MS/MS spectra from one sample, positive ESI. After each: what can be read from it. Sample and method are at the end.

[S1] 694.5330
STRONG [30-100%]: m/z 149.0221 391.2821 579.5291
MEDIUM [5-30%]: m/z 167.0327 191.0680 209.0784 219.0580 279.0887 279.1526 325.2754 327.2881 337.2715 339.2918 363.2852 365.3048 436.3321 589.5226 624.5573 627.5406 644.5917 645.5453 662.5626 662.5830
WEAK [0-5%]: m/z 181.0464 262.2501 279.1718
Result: Tentative composition C37H77NO8P+. Observed at 7.9 min.

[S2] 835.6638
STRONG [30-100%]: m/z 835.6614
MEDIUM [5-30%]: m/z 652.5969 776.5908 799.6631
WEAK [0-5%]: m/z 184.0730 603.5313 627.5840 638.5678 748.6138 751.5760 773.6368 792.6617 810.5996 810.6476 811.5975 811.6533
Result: Tentative composition C47H93N2NaO6P+. A better scan would help confirm this. Observed at 8.1 min.

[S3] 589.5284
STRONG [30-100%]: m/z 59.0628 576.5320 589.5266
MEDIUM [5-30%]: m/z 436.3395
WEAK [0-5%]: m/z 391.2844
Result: Ion formula C37H69N2O3+; adduct and structure open. Another ion of the same compound would help confirm this. Much of the strong signal is not assigned to this ion. Observed at 8.2 min.

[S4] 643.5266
STRONG [30-100%]: m/z 475.4116 643.5245 [precursor]
MEDIUM [5-30%]: m/z 262.2519 419.3507 548.5026 602.5847
WEAK [0-5%]: m/z 149.0602 [C9H9O2+] 236.2361 264.2646 531.4733 584.5715 620.5903
Result: C39H72NaO5+; most likely C39H72O5 as [M+Na]+. No structure assigned. Class: Glycerolipids. A better scan would help confirm this. (p = 0.72). Observed at 8.2 min.

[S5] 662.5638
STRONG [30-100%]: m/z 149.0224 [C8H5O3+] 589.5153 [C38H69O4+ (C3H7NO lost)] 662.5707 [precursor]
MEDIUM [5-30%]: m/z 167.0334 [C8H7O4+] 191.0699 [C11H11O3+] 209.0787 237.0707 279.0898 279.1512 325.2710 [C20H37O3+] 337.2679 339.2871 [C21H39O3+] 363.2867 [C23H39O3+] 391.2819 [C24H39O4+] 436.3368 624.5648 627.5210 627.5458 645.5530
Result: Tentative composition C41H76NO5+. Observed at 7.9 min.

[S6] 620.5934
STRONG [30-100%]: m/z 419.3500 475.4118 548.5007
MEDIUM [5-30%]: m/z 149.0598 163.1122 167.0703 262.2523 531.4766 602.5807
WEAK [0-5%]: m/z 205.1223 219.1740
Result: Ion formula C40H78NO3+; adduct and structure open. A better scan would help confirm this. Much of the strong signal is not assigned to this ion. Observed at 8.2 min.

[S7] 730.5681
STRONG [30-100%]: m/z 391.2820 [C24H39O4+] 579.5295 730.5746 [precursor]
MEDIUM [5-30%]: m/z 149.0222 [C8H5O3+] 167.0363 191.0708 [C11H11O3+] 209.0798 [C11H13O4+] 279.0969 [C11H20O6P+] 279.1616 327.2957 337.2726 [C21H37O3+] 339.2869 [C21H39O3+] 392.2885 436.3537 [C23H51NO4P+] 589.5143 [C38H69O4+ (C3H12NO3P lost)] 589.5444 624.5498 [C38H75NO3P+ (C3H6O4 lost)] 627.5316 [C41H71O4+ (H10NO3P lost)] 644.6258 645.5385 662.5631 694.5334
WEAK [0-5%]: m/z 219.0555 365.3019 662.5215
Result: Tentative composition C41H81NO7P+. (p = 0.58). Observed at 7.9 min.

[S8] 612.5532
STRONG [30-100%]: m/z 313.2739 [C19H37O3+] 339.2897 [C21H39O3+] 577.5184 [C37H69O4+ (H2O + NH3 lost)]
MEDIUM [5-30%]: m/z 612.5547 [precursor]
WEAK [0-5%]: m/z 595.5265 [C37H71O5+ (NH3 lost)]
Result: C37H74NO5+; most likely C37H70O5 as [M+NH4]+. No structure assigned. Class: Glycerolipids. (p = 0.92). Observed at 8.0 min.

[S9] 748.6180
STRONG [30-100%]: m/z 339.2887 [C21H39O3+] 603.5315 [C39H71O4+ (C3H16NO3P lost)] 638.5680 748.6160 [precursor]
MEDIUM [5-30%]: m/z 184.0731 [C5H15NO4P+] 551.4991 [C35H67O4+ (C7H20NO3P lost)] 576.5718 [C38H74NO2+ (C4H13O5P lost)] 607.5646 [C39H75O4+ (C3H12NO3P lost)] 621.5417
WEAK [0-5%]: m/z 313.2732 [C19H37O3+]
Result: Tentative composition C42H87NO7P+. A better scan would help confirm this. (p = 0.69). Observed at 8.1 min.

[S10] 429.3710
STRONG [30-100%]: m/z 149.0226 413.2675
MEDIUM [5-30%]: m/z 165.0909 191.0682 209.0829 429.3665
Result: Ion formula C29H49O2+; adduct and structure open. A better scan would help confirm this. Much of the strong signal is not assigned to this ion. Observed at 8.0 min.

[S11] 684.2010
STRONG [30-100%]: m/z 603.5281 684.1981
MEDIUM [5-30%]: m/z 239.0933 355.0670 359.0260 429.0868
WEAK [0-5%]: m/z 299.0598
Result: Likely siloxane background ion. A better scan would help confirm this. (p = 0.93). Observed at 8.2 min.

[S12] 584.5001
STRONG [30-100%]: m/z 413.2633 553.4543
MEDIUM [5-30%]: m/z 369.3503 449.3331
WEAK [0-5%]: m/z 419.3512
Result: Ion formula C38H66NO3+; adduct and structure open. A better scan would help confirm this. Observed at 8.3 min.

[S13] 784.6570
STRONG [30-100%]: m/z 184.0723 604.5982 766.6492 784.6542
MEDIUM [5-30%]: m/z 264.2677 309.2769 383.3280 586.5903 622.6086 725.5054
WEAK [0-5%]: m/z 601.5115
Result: Losses from the precursor: H2O to 766.6492, C6H12O6 to 604.5982. No confident formula. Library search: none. Observed at 8.0 min.

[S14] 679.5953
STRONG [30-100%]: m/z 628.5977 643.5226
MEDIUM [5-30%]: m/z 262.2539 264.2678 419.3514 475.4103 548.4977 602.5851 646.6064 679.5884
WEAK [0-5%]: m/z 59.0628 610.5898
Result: Tentative composition C41H79N2O5+. Another ion of the same compound would help confirm this. Much of the strong signal is not assigned to this ion. Observed at 8.2 min.

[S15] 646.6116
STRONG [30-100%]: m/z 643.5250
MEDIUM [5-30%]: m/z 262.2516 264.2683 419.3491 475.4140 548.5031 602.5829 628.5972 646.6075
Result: Ion formula C42H80NO3+; adduct and structure open. Much of the strong signal is not assigned to this ion. Observed at 8.2 min.

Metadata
Sample origin: Homo sapiens
Material: plasma
Study: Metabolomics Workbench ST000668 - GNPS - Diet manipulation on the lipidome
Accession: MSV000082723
